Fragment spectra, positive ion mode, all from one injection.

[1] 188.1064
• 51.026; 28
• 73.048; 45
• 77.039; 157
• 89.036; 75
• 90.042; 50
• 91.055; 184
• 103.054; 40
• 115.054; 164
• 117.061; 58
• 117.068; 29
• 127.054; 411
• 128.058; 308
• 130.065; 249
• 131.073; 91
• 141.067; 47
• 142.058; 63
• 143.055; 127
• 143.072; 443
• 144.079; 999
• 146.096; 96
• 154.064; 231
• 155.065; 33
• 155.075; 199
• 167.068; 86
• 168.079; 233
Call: Small ions: 130.065 C9H8N+, 115.054 C9H7+, 91.055 C7H7+, 77.039 C6H5+. Eluted at 480 s.

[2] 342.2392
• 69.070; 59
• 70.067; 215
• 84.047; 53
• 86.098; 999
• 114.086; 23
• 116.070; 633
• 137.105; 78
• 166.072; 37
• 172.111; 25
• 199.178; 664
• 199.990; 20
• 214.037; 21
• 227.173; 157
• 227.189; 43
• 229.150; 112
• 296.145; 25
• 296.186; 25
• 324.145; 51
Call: Small ions: 116.070 C5H10NO2+, 69.070 C5H9+. Eluted at 480 s.

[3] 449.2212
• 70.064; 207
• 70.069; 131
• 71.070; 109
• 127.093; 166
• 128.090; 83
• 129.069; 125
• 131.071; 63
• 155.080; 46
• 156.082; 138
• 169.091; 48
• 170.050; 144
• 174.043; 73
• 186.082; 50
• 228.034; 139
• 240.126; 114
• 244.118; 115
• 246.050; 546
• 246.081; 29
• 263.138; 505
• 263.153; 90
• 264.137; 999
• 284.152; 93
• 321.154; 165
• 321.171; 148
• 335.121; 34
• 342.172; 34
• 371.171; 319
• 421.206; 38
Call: Likely formula C21H29N5O6 ([M+H]+, ion C21H30N5O6+). The selected precursor is its M+1 isotope peak. Eluted at 481 s.

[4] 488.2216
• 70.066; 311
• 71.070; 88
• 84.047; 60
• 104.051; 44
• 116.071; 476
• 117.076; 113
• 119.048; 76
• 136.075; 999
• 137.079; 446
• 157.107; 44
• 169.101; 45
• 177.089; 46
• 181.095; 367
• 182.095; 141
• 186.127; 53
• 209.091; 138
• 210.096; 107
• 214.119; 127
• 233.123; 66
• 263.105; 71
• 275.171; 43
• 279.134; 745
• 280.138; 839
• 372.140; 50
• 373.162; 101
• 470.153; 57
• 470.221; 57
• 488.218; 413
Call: Likely formula C24H30N4O7 ([M+H]+, ion C24H31N4O7+). The selected precursor is its M+1 isotope peak. Eluted at 481 s.

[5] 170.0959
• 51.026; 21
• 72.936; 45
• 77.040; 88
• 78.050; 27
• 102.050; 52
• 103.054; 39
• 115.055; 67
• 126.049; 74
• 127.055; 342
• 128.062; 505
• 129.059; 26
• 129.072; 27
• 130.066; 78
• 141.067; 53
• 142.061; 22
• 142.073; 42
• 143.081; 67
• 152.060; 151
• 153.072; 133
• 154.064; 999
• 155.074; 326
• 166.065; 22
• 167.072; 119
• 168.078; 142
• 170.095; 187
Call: Ion formula C12H12N+; adduct and structure open. Possibly formed in the source. Eluted at 481 s.

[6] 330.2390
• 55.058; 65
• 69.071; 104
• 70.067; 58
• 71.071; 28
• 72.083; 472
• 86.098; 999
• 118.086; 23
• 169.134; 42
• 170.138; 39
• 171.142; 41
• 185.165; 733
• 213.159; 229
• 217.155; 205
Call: Likely formula C16H31N3O4 ([M+H]+, ion C16H32N3O4+). Eluted at 482 s.
Annotated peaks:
- 86.098 = C5H12N+
- 169.134 = C9H17N2O+
- 185.165 = C10H21N2O+
- 213.159 = C11H21N2O2+
- 217.155 = C10H21N2O3+
Candidates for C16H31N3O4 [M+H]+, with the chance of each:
- Leu-Val-Val, CC(C)CC(N)C(=O)NC(C(=O)NC(C(=O)O)C(C)C)C(C)C: 0.11
- Ile-Val-Val, CCC(C)C(N)C(=O)NC(C(=O)NC(C(=O)O)C(C)C)C(C)C: 0.05
- Val-Ile-Val, CCC(C)C(NC(=O)C(N)C(C)C)C(=O)NC(C(=O)O)C(C)C: 0.05
- Val-Leu-Val, CC(C)CC(NC(=O)C(N)C(C)C)C(=O)NC(C(=O)O)C(C)C: 0.03
- something else: 0.76

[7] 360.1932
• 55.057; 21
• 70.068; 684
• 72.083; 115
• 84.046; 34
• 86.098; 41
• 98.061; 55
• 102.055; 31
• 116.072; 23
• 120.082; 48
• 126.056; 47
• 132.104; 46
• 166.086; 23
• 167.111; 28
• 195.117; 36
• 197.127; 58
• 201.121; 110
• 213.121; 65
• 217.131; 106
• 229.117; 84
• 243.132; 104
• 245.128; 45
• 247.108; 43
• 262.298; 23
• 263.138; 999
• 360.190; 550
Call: [M+H]+ of C19H25N3O4; a weak lead is Pro-Pro-Phe, O=C(O)C(Cc1ccccc1)NC(=O)C1CCCN1C(=O)C1CCCN1 or something close to it. A better scan would help confirm this. Eluted at 483 s.
Annotated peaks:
- 98.061 = C5H8NO+
- 197.127 = C10H17N2O2+
- 229.117 = C10H17N2O4+
- 245.128 = C14H17N2O2+
- 247.108 = C13H15N2O3+
- 263.138 = C14H19N2O3+ (loss of C5H7NO)
- 360.190 = C19H26N3O4+ precursor
Candidates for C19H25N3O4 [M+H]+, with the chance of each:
- Pro-Pro-Phe, O=C(O)C(Cc1ccccc1)NC(=O)C1CCCN1C(=O)C1CCCN1: 0.52
- Pro-Phe-Pro, O=C(NC(Cc1ccccc1)C(=O)N1CCCC1C(=O)O)C1CCCN1: 0.04
- something else: 0.44

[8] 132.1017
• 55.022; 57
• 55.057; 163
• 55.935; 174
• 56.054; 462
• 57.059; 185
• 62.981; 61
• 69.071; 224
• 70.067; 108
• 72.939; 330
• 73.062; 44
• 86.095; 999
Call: Ion formula C6H14NO2+; adduct and structure open. Much of the strong signal is not assigned to this ion. Eluted at 483 s.

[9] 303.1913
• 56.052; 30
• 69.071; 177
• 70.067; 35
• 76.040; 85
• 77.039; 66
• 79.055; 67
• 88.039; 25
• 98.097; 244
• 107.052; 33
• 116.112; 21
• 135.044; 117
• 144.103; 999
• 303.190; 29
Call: Likely formula C14H26N2O5 ([M+H]+, ion C14H27N2O5+). Eluted at 483 s.

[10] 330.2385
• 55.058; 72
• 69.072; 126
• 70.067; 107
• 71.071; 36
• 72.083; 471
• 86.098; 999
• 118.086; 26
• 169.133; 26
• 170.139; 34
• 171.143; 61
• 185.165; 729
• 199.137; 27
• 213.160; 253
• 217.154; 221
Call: Ion formula C16H32N3O4+; adduct and structure open. A better scan would help confirm this. Much of the strong signal is not assigned to this ion. Eluted at 483 s.

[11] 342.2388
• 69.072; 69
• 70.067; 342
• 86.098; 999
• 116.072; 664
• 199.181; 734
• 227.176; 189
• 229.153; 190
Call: Ion formula C17H32N3O4+; adduct and structure open. Likely class: Carboxylic acids and derivatives. Eluted at 483 s.
Annotated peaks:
- 116.072 = C5H10NO2+
- 199.181 = C11H23N2O+
- 227.176 = C12H23N2O2+
- 229.153 = C11H21N2O3+

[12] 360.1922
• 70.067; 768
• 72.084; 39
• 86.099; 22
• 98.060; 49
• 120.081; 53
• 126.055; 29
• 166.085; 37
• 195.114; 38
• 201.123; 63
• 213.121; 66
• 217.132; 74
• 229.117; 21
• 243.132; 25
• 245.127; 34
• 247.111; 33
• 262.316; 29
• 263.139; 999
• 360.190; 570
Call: [M+H]+ of C19H25N3O4; a weak lead is Pro-Pro-Phe, O=C(O)C(Cc1ccccc1)NC(=O)C1CCCN1C(=O)C1CCCN1 or something close to it. Eluted at 483 s.
Annotated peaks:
- 98.060 = C5H8NO+
- 120.081 = C8H10N+
- 201.123 = C9H17N2O3+
- 217.132 = C13H17N2O+
- 263.139 = C14H19N2O3+ (loss of C5H7NO)
- 360.190 = C19H26N3O4+ precursor
Candidates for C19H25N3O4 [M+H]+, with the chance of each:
- Pro-Pro-Phe, O=C(O)C(Cc1ccccc1)NC(=O)C1CCCN1C(=O)C1CCCN1: 0.56
- Pro-Phe-Pro, O=C(NC(Cc1ccccc1)C(=O)N1CCCC1C(=O)O)C1CCCN1: 0.04
- something else: 0.40

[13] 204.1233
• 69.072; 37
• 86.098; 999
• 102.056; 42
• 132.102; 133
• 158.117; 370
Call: Best ion formula, uncertain: C9H18NO4+. This ion alone may not settle the call. Eluted at 484 s.

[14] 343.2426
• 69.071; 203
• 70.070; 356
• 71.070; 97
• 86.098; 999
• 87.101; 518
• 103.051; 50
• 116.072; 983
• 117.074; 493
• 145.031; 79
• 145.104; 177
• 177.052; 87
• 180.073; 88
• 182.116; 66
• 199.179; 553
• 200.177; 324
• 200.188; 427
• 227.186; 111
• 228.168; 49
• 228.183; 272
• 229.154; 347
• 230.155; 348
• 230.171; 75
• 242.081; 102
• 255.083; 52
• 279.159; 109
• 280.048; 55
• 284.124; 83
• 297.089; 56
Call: Ion formula C17H32N3O4+; adduct and structure open. The selected precursor is its M+1 isotope peak. Eluted at 484 s.

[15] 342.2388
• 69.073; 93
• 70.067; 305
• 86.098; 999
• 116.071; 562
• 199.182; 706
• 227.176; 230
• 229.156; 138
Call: Ion formula C17H32N3O4+; adduct and structure open. Eluted at 487 s.
Annotated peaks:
- 116.071 = C5H10NO2+
- 199.182 = C11H23N2O+
- 227.176 = C12H23N2O2+
- 229.156 = C11H21N2O3+

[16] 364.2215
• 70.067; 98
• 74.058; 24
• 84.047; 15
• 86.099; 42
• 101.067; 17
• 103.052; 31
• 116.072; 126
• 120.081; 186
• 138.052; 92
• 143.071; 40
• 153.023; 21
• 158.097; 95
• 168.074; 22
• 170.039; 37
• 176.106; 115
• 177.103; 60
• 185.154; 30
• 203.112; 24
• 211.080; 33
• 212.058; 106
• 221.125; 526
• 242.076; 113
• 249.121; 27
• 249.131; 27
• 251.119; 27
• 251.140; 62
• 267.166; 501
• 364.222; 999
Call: [M+Na]+ of C17H31N3O4; a weak lead is Ile-Ile-Pro, CCC(C)C(N)C(=O)NC(C(=O)N1CCCC1C(=O)O)C(C)CC or something close to it. This ion alone may not settle the call. Eluted at 489 s.
Annotated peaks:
- 116.072 = C5H10NO2+
- 120.081 = C8H10N+
- 143.071 = C7H11O3+
- 158.097 = C11H12N+
- 168.074 = C5H11N3NaO2+
- 176.106 = C11H14NO+
- 177.103 = C10H13N2O+
- 185.154 = C11H21O2+
- 221.125 = C10H18N2NaO2+
- 249.121 = C11H18N2NaO3+
- 267.166 = C12H24N2NaO3+ (loss of C5H7NO)
- 364.222 = C17H31N3NaO4+ precursor

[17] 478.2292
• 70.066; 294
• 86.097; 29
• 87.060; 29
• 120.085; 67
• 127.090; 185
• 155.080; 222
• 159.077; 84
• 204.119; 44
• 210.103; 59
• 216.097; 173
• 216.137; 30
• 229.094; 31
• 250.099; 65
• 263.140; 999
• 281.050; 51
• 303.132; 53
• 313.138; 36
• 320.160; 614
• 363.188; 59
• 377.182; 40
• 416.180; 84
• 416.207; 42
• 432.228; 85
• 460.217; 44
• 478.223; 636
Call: Small ions: 70.066 C4H8N+. Eluted at 489 s.

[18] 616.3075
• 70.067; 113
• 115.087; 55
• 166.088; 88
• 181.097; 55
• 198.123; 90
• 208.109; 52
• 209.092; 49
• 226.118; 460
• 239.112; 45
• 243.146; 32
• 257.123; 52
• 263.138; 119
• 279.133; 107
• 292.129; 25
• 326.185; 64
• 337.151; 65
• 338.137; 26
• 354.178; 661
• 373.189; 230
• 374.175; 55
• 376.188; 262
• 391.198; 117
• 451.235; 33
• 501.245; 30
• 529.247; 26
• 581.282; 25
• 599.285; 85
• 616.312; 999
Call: [M+H]+ of C29H41N7O8; a weak lead is NC(=O)CCC(NC(=O)C1CCCN1)C(=O)NC(CCC(N)=O)C(=O)N1CCCC1C(=O)NC(Cc1ccccc1)C(=O)O or something close to it. Eluted at 489 s.
Annotated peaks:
- 115.087 = C5H11N2O+
- 181.097 = C9H13N2O2+
- 209.092 = C10H13N2O3+
- 226.118 = C10H16N3O3+
- 243.146 = C10H19N4O3+
- 263.138 = C14H19N2O3+
- 337.151 = C15H21N4O5+
- 354.178 = C15H24N5O5+
- 374.175 = C24H24NO3+
- 391.198 = C19H27N4O5+
- 599.285 = C29H39N6O8+ (loss of NH3)
- 616.312 = C29H42N7O8+ precursor
Candidates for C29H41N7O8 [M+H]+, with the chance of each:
- NC(=O)CCC(NC(=O)C1CCCN1)C(=O)NC(CCC(N)=O)C(=O)N1CCCC1C(=O)NC(Cc1ccccc1)C(=O)O: 0.33
- something else: 0.67

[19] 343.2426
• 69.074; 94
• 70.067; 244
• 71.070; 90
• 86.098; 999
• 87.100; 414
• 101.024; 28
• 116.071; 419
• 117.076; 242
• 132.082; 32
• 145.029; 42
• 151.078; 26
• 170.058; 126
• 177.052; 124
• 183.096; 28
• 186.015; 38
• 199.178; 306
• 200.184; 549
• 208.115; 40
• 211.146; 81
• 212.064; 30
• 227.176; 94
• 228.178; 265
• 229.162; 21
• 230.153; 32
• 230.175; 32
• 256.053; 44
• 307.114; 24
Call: Ion formula C17H32N3O4+; adduct and structure open. The selected precursor is its M+1 isotope peak. Eluted at 490 s.

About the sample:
Source given for the study: vinegar
MS platform: Agilent 5977B,  TripleTOF5600
This injection: material: commercial vinegar
Dataset: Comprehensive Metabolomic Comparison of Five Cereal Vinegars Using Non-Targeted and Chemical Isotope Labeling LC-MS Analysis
